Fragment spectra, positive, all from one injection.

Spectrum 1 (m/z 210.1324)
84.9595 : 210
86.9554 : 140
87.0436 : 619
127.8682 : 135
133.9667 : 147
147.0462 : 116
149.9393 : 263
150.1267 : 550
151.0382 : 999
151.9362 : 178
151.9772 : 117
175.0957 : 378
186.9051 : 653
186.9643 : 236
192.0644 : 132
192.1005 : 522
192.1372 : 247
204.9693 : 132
Best ion formula, uncertain: C8H20NO5+. The call may need more than this one scan. Eluted at 1.0 min.

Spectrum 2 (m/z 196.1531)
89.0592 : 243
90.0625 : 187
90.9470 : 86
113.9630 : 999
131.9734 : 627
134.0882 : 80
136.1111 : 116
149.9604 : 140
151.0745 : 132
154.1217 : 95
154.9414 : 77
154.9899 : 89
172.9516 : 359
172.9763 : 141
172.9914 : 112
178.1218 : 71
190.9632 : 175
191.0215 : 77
Best ion formula, uncertain: C8H22NO4+. The call may need more than this one scan. Eluted at 1.0 min.

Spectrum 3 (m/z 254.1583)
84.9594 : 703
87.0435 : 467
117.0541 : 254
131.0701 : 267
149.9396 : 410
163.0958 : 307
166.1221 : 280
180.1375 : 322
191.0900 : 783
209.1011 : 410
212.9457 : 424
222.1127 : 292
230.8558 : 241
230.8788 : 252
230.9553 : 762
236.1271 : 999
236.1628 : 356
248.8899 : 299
Best ion formula, uncertain: C10H24NO6+. The call may need more than this one scan. Eluted at 1.0 min.

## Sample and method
Source given for the study: environmental samples
Mass spectrometer: Q Exactive
Material: sea spray aerosol
Bloom: 2
Time: time point A
Setting: BEAST 2018 mesocosm experiment
Study: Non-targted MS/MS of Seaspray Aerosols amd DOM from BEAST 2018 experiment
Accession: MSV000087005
